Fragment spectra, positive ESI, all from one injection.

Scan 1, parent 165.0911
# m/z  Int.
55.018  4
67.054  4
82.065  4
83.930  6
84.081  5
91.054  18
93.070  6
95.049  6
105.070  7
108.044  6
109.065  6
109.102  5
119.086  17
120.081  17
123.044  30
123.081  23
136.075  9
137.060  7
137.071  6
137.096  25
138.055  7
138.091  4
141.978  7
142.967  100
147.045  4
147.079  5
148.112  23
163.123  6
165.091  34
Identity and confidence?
Losses from the precursor: CO to 137.096, C2H2O to 123.081, C3H6 to 123.044, CH2O2 to 119.086. Fragments with one fitting formula: 137.096 C9H13O+, 137.071 C7H9N2O+, 137.060 C8H9O2+, 123.081 C8H11O+, 123.044 C7H7O2+, 120.081 C8H10N+, 119.086 C9H11+, 109.065 C7H9O+, 108.044 C6H6NO+, 105.070 C8H9+, 95.049 C6H7O+, 93.070 C7H9+, 91.054 C7H7+, 84.081 C5H10N+. Often a marker: 120.081 (phenylalanine immonium), 91.054 (benzyl or tropylium); isomers are possible. Formula: undetermined. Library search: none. tR 43 s.

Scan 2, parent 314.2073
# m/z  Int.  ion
70.065  12  C4H8N+
84.081  8  C5H10N+
95.060  9  C5H7N2+
110.071  100  C5H8N3+
156.077  64  C6H10N3O2+ loss of C9H18O2
268.166  11  C13H22N3O3+ loss of C2H6O
314.206  78  C15H28N3O4+ (precursor)
Best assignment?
Ion C15H28N3O4+, likely [M+H]+ of C15H27N3O4; structure open. This scan alone may not settle the call. Estimated probability 0.74. tR 44 s.

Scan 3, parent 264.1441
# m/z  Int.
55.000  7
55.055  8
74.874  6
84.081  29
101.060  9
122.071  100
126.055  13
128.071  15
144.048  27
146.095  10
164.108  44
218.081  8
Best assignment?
Losses from the precursor: C6H12O6 to 84.081. Fragments with one fitting formula: 164.108 C10H14NO+, 128.071 C6H10NO2+, 122.071 C6H8N3+, 101.060 C5H9O2+, 84.081 C5H10N+, 55.055 C4H7+. Often a marker: 84.081 (lysine or pipecolate immonium); isomers are possible. Formula: undetermined. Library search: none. tR 44 s.

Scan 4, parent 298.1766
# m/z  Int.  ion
56.000  4
70.065  5  C4H8N+
84.081  39  C5H10N+
86.097  5  C5H12N+
89.916  4
95.060  6  C5H7N2+
110.071  82  C5H8N3+ loss of C9H16O4
122.071  9  C6H8N3+ loss of C8H16O4
126.055  5  C6H8NO2+ loss of C8H16N2O2
134.097  19  C9H12N+ loss of C5H12N2O4
137.060  6  C8H9O2+ loss of C6H15N3O2
142.048  10
156.076  37  C6H10N3O2+ loss of C8H14O2
189.140  4
207.125  6
239.121  5
252.171  33  C13H22N3O2+ loss of CH2O2
255.131  7
298.175  100  C14H24N3O4+ (precursor)
Best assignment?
Best ion formula, uncertain: C14H24N3O4+. Likely class: Carboxylic acids and derivatives. This scan alone may not settle the call. Estimated probability 0.68. tR 45 s.

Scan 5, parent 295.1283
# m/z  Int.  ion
63.027  8
70.065  48  C4H8N+
84.081  45  C5H10N+
102.055  14  C4H8NO2+ loss of C10H11NO3
114.091  7  C6H12NO+ loss of C8H7NO4
124.076  67  C7H10NO+ loss of C7H9NO4
130.086  10  C6H12NO2+ loss of C8H7NO3
136.062  10
152.071  35  C8H10NO2+ loss of C6H9NO3
162.091  14  C10H12NO+ loss of C4H7NO4
180.066  9  C9H10NO3+ loss of C5H9NO2
295.128  100  C14H19N2O5+ (precursor)
What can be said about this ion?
Ion C14H19N2O5+, likely [M+H]+ of C14H18N2O5; structure open. Estimated probability 0.71. tR 48 s.

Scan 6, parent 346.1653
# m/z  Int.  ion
67.906  5
70.065  5  C4H8N+
72.081  5  C4H10N+
84.081  11  C5H10N+
86.035  10
101.060  7  C5H9O2+
108.982  5
130.086  6  C6H12NO2+
186.091  7  C12H12NO+ loss of C7H12O4
246.113  10  C14H16NO3+ loss of C5H8O2
284.129  6
285.135  21  C17H19NO3+•
346.167  100  C19H24NO5+ (precursor)
What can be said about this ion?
[M+H]+ of C19H23NO5; best candidate, uncertain: COc1cccc(OC)c1OCCNCC1COc2ccccc2O1. This scan alone may not settle the call. Estimated probability 0.53. tR 49 s.
Candidates for C19H23NO5 [M+H]+, with the chance of each: COc1cccc(OC)c1OCCNCC1COc2ccccc2O1: 0.53; none of these: 0.47

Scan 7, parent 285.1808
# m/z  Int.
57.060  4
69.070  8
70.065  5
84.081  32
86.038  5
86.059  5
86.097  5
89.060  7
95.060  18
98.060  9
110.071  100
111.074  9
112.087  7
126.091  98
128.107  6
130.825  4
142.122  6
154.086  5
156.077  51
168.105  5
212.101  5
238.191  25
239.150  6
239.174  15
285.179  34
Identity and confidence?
Best ion formula, uncertain: C14H25N2O4+. tR 50 s.

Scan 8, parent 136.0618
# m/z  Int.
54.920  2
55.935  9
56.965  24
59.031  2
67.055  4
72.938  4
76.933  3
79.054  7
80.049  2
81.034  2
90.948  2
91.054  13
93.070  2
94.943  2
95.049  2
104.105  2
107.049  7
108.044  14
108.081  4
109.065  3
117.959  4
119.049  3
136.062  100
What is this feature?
Best ion formula, uncertain: C5H6N5+. This scan alone may not settle the call. tR 51 s.

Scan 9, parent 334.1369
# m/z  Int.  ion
70.066  6  C4H8N+
74.900  6
84.081  26  C5H10N+
86.096  10  C5H12N+
130.086  6  C6H12NO2+
140.031  10  C4H7NNaO3+ loss of C10H14N2O2
218.044  6  C11H8NO4+ loss of C3H13N2NaO
226.249  6
237.085  71  C9H14N2NaO4+ loss of C5H7NO
334.137  100  C14H21N3NaO5+ (precursor)
Identity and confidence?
Ion C14H21N3NaO5+, likely [M+Na]+ of C14H21N3O5; structure open. Estimated probability 0.84. tR 51 s.
Candidates for C14H21N3O5 [M+Na]+, with the chance of each: CC(=O)NCC(=O)N1CCCC1C(=O)N1CCCC1C(=O)O (in silico): 0.16; CC(=O)N1CCCC1C(=O)NCC(=O)N1CCCC1C(=O)O: 0.05; CC(NC=O)C(=O)N1CCCC1C(=O)N1CCCC1C(=O)O (in silico): 0.04; none of these: 0.75

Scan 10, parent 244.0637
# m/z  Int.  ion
61.011  8  C2H5S+ loss of C8H9NO4
86.097  7
87.026  17  C4H7S+ loss of C6H7NO4
133.032  100  C5H9O2S+ loss of C5H5NO2
198.112  7
244.063  14  C10H14NO4S+ (precursor)
Identity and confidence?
Best ion formula, uncertain: C10H14NO4S+. This scan alone may not settle the call. Estimated probability 0.85. tR 51 s.

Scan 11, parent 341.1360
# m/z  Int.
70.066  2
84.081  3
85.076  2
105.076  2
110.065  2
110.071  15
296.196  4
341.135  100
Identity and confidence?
Fragments with one fitting formula: 110.071 C5H8N3+, 85.076 C4H9N2+, 84.081 C5H10N+, 70.066 C4H8N+. Often a marker: 110.071 (histidine immonium), 84.081 (lysine or pipecolate immonium), 70.066 (proline immonium); isomers are possible. Formula: undetermined. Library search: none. tR 52 s.

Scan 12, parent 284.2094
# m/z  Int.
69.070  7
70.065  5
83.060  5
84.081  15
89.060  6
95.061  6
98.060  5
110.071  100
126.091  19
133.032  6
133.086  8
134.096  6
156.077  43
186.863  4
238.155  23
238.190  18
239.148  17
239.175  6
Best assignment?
Fragments with one fitting formula: 156.077 C6H10N3O2+, 134.096 C9H12N+, 110.071 C5H8N3+, 95.061 C5H7N2+, 84.081 C5H10N+, 83.060 C4H7N2+, 69.070 C5H9+. Often a marker: 110.071 (histidine immonium), 84.081 (lysine or pipecolate immonium); isomers are possible. Formula: undetermined. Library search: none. tR 52 s.

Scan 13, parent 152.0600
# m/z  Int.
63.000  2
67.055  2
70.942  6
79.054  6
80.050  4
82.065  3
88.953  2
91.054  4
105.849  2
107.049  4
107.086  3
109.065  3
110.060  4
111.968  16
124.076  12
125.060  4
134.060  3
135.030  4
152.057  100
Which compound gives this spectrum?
Fragments with one fitting formula: 110.060 C6H8NO+, 107.049 C7H7O+, 91.054 C7H7+, 82.065 C5H8N+, 80.050 C5H6N+, 79.054 C6H7+. Often a marker: 91.054 (benzyl or tropylium); isomers are possible. Formula: undetermined. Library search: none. tR 53 s.

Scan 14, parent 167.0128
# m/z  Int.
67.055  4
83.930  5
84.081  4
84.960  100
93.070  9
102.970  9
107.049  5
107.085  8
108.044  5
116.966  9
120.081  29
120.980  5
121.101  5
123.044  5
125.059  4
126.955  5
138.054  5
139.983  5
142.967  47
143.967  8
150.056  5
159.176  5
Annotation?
Reads as inorganic or metal-containing ion. This scan alone may not settle the call. Estimated probability 0.78. tR 55 s.

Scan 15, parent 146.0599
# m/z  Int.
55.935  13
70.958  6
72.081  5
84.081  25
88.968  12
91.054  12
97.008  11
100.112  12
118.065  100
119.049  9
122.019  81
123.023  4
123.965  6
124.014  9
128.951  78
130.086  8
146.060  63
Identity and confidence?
Composition C9H8NO+; not identified further. This scan alone may not settle the call. Much of the strong signal is not assigned to this ion. tR 56 s.

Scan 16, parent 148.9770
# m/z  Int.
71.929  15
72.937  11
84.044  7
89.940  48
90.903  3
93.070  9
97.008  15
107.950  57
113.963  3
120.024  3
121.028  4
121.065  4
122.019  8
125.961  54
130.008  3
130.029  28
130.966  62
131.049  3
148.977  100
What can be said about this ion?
Likely iron adduct ion: FeC2H7NO3+. Estimated probability 0.97. tR 60 s.

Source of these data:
Sample origin: Mus musculus
Mass spectrometer: Q Exactive
Study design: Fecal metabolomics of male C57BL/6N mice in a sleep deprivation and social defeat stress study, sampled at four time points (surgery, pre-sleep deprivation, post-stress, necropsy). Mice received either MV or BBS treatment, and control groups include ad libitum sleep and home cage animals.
Strain: C57BL/6N
Time: post stress
Treatment: MV
Material: stool
Extract: methanol-water (1:1)
Method: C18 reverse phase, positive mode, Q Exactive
Latitude and longitude as deposited: 42.06 N, 87.67 W
Sleep: sleep deprivation
Project: ONR Primary - Stool
Keywords: sleep, GNPS, ONR, Stool, Metabolomics
